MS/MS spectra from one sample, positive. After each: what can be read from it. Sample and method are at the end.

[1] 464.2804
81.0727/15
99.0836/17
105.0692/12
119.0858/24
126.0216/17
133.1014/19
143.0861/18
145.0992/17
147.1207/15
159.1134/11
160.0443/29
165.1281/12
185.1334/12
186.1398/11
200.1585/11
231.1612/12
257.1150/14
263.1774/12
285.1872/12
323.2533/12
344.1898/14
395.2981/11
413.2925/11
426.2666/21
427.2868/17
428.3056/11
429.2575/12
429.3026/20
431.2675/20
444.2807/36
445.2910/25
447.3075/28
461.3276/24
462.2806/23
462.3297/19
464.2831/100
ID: Best ion formula, uncertain: C26H42NO4S+. A better scan would help confirm this. Eluted at 5.2 min.

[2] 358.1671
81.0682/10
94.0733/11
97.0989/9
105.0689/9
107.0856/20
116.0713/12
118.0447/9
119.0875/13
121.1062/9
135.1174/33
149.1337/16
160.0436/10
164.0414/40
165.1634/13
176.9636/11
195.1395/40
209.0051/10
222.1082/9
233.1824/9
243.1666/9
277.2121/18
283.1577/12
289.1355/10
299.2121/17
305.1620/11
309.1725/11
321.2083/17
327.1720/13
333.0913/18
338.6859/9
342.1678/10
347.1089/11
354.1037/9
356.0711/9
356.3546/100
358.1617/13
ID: Fragments with one fitting formula: 149.1337 C11H17+, 135.1174 C10H15+, 116.0713 C5H10NO2+, 107.0856 C8H11+. No confident formula. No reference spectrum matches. Eluted at 5.3 min.

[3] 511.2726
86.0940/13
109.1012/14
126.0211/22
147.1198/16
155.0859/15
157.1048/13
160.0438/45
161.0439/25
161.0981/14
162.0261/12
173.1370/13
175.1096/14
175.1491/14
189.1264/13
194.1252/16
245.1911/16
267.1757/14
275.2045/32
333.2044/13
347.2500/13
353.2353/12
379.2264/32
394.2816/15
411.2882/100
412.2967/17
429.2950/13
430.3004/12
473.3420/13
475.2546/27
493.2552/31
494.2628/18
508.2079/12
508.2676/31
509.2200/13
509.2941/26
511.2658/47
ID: Losses from the precursor: 2 H2O to 475.2546, C5H8O4 to 379.2264. Fragments with one fitting formula: 155.0859 C12H11+. No confident formula. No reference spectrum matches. Eluted at 5.2 min.

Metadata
Source: Mus musculus
MS platform: maXis
Preparation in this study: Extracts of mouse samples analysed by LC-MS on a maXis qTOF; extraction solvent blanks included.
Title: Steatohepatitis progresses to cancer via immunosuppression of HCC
